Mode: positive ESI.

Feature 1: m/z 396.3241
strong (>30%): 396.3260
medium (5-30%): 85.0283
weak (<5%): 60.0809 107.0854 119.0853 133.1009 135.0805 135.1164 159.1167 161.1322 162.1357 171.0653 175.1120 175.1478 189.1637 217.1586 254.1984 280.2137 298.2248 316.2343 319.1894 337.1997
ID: Small ions: 161.1322 C12H17+, 159.1167 C12H15+, 135.1164 C10H15+, 135.0805 C9H11O+, 133.1009 C10H13+, 119.0853 C9H11+, 107.0854 C8H11+, 85.0283 C4H5O2+, 60.0809 C3H10N+. Commonly read as 85.0283 (the acylcarnitine marker), though other structures fit. No confident formula. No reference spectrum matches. RT = 13.1 min

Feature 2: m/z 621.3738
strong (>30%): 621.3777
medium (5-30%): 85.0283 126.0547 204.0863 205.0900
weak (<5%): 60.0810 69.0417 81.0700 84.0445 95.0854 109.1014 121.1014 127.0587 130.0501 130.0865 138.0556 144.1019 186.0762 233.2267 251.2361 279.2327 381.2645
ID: Small ions: 144.1019 C7H14NO2+, 130.0865 C6H12NO2+, 130.0501 C5H8NO3+, 126.0547 C6H8NO2+, 121.1014 C9H13+, 109.1014 C8H13+, 95.0854 C7H11+, 85.0283 C4H5O2+, 84.0445 C4H6NO+, 81.0700 C6H9+, 60.0810 C3H10N+. Commonly read as 85.0283 (the acylcarnitine marker), though other structures fit. No confident formula. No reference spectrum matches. RT = 13.1 min

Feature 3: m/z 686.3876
strong (>30%): 126.0549 [C6H8NO2+] 138.0549 [C7H8NO2+] 186.0759 [C8H12NO4+] 204.0864 [C8H14NO5+]
medium (5-30%): 84.0443 [C4H6NO+] 144.0655 [C6H10NO3+] 168.0654 [C8H10NO3+] 367.3359 [C27H43+] 686.3845 [C38H56NO10+ precursor]
weak (<5%): 92.0796 133.1011 184.0727 205.0902 222.0968 238.1682 260.9721 382.9090 386.1999 427.0837 581.6298 606.1284
ID: Tentative composition C38H56NO10+. Confidence 0.74. RT = 13.1 min

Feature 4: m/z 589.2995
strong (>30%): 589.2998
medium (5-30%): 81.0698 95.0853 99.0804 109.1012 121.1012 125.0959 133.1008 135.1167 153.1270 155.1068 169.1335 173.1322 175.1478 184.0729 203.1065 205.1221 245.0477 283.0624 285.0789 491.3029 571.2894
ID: Neutral losses: H2O to 571.2894. Small ions: 173.1322 C13H17+, 169.1335 C9H17N2O+, 155.1068 C9H15O2+, 153.1270 C10H17O+, 135.1167 C10H15+, 133.1008 C10H13+, 125.0959 C8H13O+, 121.1012 C9H13+, 109.1012 C8H13+, 99.0804 C6H11O+, 95.0853 C7H11+, 81.0698 C6H9+. No confident formula. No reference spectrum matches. RT = 13.1 min

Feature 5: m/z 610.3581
strong (>30%): 126.0548 [C6H8NO2+] 204.0864 [C8H14NO5+]
medium (5-30%): 84.0443 [C4H6NO+] 138.0550 [C7H8NO2+] 166.0859 [C9H12NO2+] 168.0650 [C8H10NO3+] 168.1023 [C9H14NO2+] 186.0761 [C8H12NO4+] 574.3107
weak (<5%): 81.0697 107.0856 [C8H11+] 109.1012 121.1009 123.1167 144.0656 167.0891 184.0733 293.1851 294.1916 453.3398 512.3422 592.3316
ID: C32H52NO10+; most likely C32H51NO10 as [M+H]+. No structure assigned. Confidence 0.72. RT = 13.1 min

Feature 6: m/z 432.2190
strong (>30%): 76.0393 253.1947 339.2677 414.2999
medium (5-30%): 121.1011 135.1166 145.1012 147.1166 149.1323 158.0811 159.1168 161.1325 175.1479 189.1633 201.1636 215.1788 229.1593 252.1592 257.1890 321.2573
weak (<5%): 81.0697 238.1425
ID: Small ions: 161.1325 C12H17+, 159.1168 C12H15+, 158.0811 C7H12NO3+, 149.1323 C11H17+, 147.1166 C11H15+, 145.1012 C11H13+, 135.1166 C10H15+, 121.1011 C9H13+, 76.0393 C2H6NO2+. No confident formula. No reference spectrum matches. RT = 13.1 min

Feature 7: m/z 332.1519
strong (>30%): 122.0269 [C3H8NO2S+] 164.0373 [C5H10NO3S+ (C10H16O2 lost)]
medium (5-30%): 60.0446 [C2H6NO+] 76.0216 [C2H6NS+] 81.0699 [C6H9+] 92.0785 95.0859 [C7H11+] 107.0855 [C8H11+] 109.1012 [C8H13+] 118.0319 [C4H8NOS+] 126.0218 [C2H8NO3S+] 133.1011 [C10H13+ (C5H13NO5S lost)] 146.0268 [C5H8NO2S+ (C10H18O3 lost)] 151.1112 [C10H15O+ (C5H11NO4S lost)] 286.1530 296.2083 314.2174
weak (<5%): 237.7791 247.2009
ID: C15H26NO5S+; most likely C15H25NO5S as [M+H]+. No structure assigned. Class: Carboxylic acids and derivatives. Confidence 0.86. RT = 13.1 min

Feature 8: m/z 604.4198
strong (>30%): 126.0548 [C6H8NO2+] 204.0864 [C8H14NO5+]
medium (5-30%): 84.0443 [C4H6NO+] 138.0548 [C7H8NO2+] 168.0654 [C8H10NO3+] 186.0759 [C8H12NO4+]
weak (<5%): 95.0854 109.1010 126.0219 133.1010 144.0653 [C6H10NO3+] 159.1161 177.1270 222.0968 383.3302
ID: Tentative composition C35H58NO7+. This ion alone may not settle the call. Confidence 0.80. RT = 13.2 min

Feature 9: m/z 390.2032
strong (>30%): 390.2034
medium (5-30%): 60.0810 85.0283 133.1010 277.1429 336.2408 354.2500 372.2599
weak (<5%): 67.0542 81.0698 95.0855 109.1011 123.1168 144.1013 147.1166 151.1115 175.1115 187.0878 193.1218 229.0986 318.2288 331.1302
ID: Small ions: 151.1115 C10H15O+, 147.1166 C11H15+, 133.1010 C10H13+, 123.1168 C9H15+, 109.1011 C8H13+, 95.0855 C7H11+, 85.0283 C4H5O2+, 81.0698 C6H9+, 67.0542 C5H7+, 60.0810 C3H10N+. Commonly read as 85.0283 (the acylcarnitine marker), though other structures fit. No confident formula. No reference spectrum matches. RT = 13.2 min

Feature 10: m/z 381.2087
strong (>30%): 81.0698 [C6H9+] 95.0854 [C7H11+] 109.1011 [C8H13+] 133.1009 [C10H13+] 145.1010 [C11H13+] 159.1165 [C12H15+] 161.1322 [C12H17+] 199.1479 [C15H19+ (C6H14O4S lost)] 213.1635 [C16H21+ (C5H12O4S lost)] 239.1789 [C18H23+ (C3H10O4S lost)] 253.1946 [C19H25+ (C2H8O4S lost)] 283.2415 [C21H31+ (H2O4S lost)] 363.3037
medium (5-30%): 121.1011 [C9H13+] 127.1115 [C8H15O+] 147.1167 [C11H15+] 149.1323 [C11H17+] 173.1321 [C13H17+] 185.1322 [C14H17+ (C7H16O4S lost)] 187.1477 [C14H19+ (C7H14O4S lost)] 201.1634 [C15H21+ (C6H12O4S lost)] 381.2105 [C21H33O4S+ precursor]
ID: Tentative composition C21H33O4S+. Class: Steroids and steroid derivatives. Confidence 0.74. RT = 13.2 min

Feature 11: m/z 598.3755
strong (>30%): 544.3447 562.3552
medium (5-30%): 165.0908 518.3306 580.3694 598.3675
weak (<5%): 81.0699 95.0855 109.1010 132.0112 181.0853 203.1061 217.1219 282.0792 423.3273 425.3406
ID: Neutral losses: 2 H2O to 562.3552, 3 H2O to 544.3447. Candidate ion formulas, none certain: C32H56NO7S+ 0.16. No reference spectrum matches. RT = 13.2 min

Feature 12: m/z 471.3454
strong (>30%): 81.0698 [C6H9+] 95.0854 [C7H11+] 107.0853 [C8H11+] 109.1010 [C8H13+] 121.1009 [C9H13+] 123.1166 [C9H15+] 127.1115 [C8H15O+] 133.1010 [C10H13+] 135.1166 [C10H15+] 137.1327 [C10H17+] 145.1010 [C11H13+] 147.1167 [C11H15+] 149.0961 [C10H13O+] 159.1164 [C12H15+] 161.1324 [C12H17+] 165.0906 [C10H13O2+] 191.1791 [C14H23+] 205.1221 [C13H17O2+] 355.2613 407.2225 453.3447 471.3511 [C30H47O4+ precursor]
ID: C30H47O4+; most likely C30H46O4 as [M+H]+. No structure assigned. Confidence 0.85. RT = 13.2 min

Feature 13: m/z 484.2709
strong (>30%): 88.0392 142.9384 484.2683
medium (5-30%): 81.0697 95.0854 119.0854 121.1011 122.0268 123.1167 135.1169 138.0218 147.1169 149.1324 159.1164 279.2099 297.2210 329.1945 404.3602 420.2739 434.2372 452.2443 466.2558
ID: Neutral losses: CH4O to 452.2443. Small ions: 159.1164 C12H15+, 149.1324 C11H17+, 147.1169 C11H15+, 135.1169 C10H15+, 123.1167 C9H15+, 121.1011 C9H13+, 119.0854 C9H11+, 95.0854 C7H11+, 88.0392 C3H6NO2+, 81.0697 C6H9+. No confident formula. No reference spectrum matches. RT = 13.2 min

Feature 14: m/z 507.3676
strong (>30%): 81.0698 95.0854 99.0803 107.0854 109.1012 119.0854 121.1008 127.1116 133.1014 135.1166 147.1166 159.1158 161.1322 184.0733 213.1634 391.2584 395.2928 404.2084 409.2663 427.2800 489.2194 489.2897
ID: Small ions: 161.1322 C12H17+, 147.1166 C11H15+, 135.1166 C10H15+, 133.1014 C10H13+, 127.1116 C8H15O+, 121.1008 C9H13+, 119.0854 C9H11+, 109.1012 C8H13+, 107.0854 C8H11+, 99.0803 C6H11O+, 95.0854 C7H11+, 81.0698 C6H9+. No confident formula. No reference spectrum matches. RT = 13.2 min

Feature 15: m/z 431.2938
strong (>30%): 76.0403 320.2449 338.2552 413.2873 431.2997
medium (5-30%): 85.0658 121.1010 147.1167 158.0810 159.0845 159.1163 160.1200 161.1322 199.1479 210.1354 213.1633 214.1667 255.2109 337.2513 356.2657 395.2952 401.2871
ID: Small ions: 161.1322 C12H17+, 159.1163 C12H15+, 158.0810 C7H12NO3+, 147.1167 C11H15+, 121.1010 C9H13+. No confident formula. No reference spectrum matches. RT = 13.2 min

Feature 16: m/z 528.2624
strong (>30%): 76.0393 [C2H6NO2+]
medium (5-30%): 81.0700 [C6H9+] 85.0647 [C5H9O+] 135.1169 [C10H15+] 184.0731 319.2422 [C24H31+] 337.2522 [C24H33O+ (C2H9NO7S lost)] 355.2622 [C24H35O2+ (C2H7NO6S lost)] 412.2857 430.2973 435.2193 [C24H35O5S+ (C2H7NO3 lost)] 448.3068 [C26H42NO5+ (SO3 lost)] 528.2644 [C26H42NO8S+ precursor]
weak (<5%): 95.0853 [C7H11+] 107.0854 [C8H11+] 109.1011 [C8H13+] 121.1010 123.1167 149.1324 161.1323 325.1102 [C16H21O5S+] 410.2877
ID: C26H42NO8S+; most likely C26H41NO8S as [M+H]+. No structure assigned. Class: Steroids and steroid derivatives. Confidence 0.84. RT = 13.2 min.
Possible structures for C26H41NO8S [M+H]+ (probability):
- CC(CCC(=O)NCC(=O)O)C1CCC2C3C(=O)CC4CC(OS(=O)(=O)O)CCC4(C)C3CCC12C (in silico), p=0.18
- not listed, p=0.82

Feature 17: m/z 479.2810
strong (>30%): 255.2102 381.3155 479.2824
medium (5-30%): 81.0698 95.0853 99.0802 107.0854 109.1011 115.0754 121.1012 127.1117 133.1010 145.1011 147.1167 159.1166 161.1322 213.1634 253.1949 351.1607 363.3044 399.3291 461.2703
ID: Neutral losses: H2O to 461.2703. Candidate ion formulas, none certain: C27H43O5S+ 0.90. If C27H43O5S+: main product ions: 461.2703 C27H41O4S+, 381.3155 C27H41O+, 351.1607 C19H27O4S+, 255.2102 C19H27+, 253.1949 C19H25+, 213.1634 C16H21+, 161.1322 C12H17+, 159.1166 C12H15+, 147.1167 C11H15+, 145.1011 C11H13+, 133.1010 C10H13+, 127.1117 C8H15O+, 121.1012 C9H13+, 115.0754 C6H11O2+, 109.1011 C8H13+, 107.0854 C8H11+, 99.0802 C6H11O+, 95.0853 C7H11+, 81.0698 C6H9+. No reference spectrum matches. RT = 13.2 min

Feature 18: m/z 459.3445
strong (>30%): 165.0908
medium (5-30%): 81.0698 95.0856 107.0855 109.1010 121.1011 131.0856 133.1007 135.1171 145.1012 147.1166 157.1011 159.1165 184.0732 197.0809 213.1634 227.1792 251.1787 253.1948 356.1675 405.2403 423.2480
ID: Candidate ion formulas, none certain: C29H47O4+ 0.76. If C29H47O4+: peaks explained: 253.1948 C19H25+, 251.1787 C19H23+, 227.1792 C17H23+, 213.1634 C16H21+, 197.0809 C10H13O4+, 165.0908 C10H13O2+, 159.1165 C12H15+, 157.1011 C12H13+, 147.1166 C11H15+, 145.1012 C11H13+, 135.1171 C10H15+, 133.1007 C10H13+, 131.0856 C10H11+, 121.1011 C9H13+, 109.1010 C8H13+, 107.0855 C8H11+, 95.0856 C7H11+, 81.0698 C6H9+. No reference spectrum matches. RT = 13.3 min

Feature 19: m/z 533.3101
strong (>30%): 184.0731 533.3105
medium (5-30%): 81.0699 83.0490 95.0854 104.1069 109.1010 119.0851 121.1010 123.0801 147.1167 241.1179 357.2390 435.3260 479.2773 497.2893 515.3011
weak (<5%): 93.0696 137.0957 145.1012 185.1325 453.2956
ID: Neutral losses: H2O to 515.3011, 2 H2O to 497.2893. Small ions: 147.1167 C11H15+, 145.1012 C11H13+, 137.0957 C9H13O+, 123.0801 C8H11O+, 121.1010 C9H13+, 119.0851 C9H11+, 109.1010 C8H13+, 104.1069 C5H14NO+, 95.0854 C7H11+, 93.0696 C7H9+, 83.0490 C5H7O+, 81.0699 C6H9+. Commonly read as 104.1069 (choline), though other structures fit. No confident formula. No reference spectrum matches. RT = 13.3 min

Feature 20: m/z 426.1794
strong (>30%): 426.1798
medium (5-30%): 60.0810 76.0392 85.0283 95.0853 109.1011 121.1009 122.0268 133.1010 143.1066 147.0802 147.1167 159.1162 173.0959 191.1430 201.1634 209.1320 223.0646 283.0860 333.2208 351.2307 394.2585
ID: Small ions: 159.1162 C12H15+, 147.1167 C11H15+, 143.1066 C8H15O2+, 133.1010 C10H13+, 121.1009 C9H13+, 109.1011 C8H13+, 95.0853 C7H11+, 85.0283 C4H5O2+, 76.0392 C2H6NO2+, 60.0810 C3H10N+. Commonly read as 85.0283 (the acylcarnitine marker), though other structures fit. No confident formula. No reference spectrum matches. RT = 13.3 min

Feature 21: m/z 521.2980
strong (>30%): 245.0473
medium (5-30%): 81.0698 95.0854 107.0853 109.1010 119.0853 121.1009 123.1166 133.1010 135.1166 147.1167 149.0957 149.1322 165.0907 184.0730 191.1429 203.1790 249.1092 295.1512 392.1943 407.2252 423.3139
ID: Small ions: 149.1322 C11H17+, 149.0957 C10H13O+, 147.1167 C11H15+, 135.1166 C10H15+, 133.1010 C10H13+, 123.1166 C9H15+, 121.1009 C9H13+, 119.0853 C9H11+, 109.1010 C8H13+, 107.0853 C8H11+, 95.0854 C7H11+, 81.0698 C6H9+. Candidate ion formulas, none certain: C29H42N2NaO5+ 0.08. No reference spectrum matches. RT = 13.3 min

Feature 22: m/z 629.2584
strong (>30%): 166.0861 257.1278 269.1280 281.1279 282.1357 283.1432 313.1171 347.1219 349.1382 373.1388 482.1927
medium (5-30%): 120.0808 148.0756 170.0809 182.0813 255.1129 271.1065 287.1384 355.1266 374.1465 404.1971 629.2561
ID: Small ions: 170.0809 C8H12NO3+, 120.0808 C8H10N+. Commonly read as 120.0808 (phenylalanine immonium), though other structures fit. Candidate ion formulas, none certain: C27H42N4O11P+ 0.08. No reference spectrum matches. RT = 13.3 min

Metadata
Sample origin: Homo sapiens
Material: meconium
Method: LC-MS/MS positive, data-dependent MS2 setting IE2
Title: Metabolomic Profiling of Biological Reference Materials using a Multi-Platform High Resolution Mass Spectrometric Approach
Keywords: Metabolomics, Biofluid
Repository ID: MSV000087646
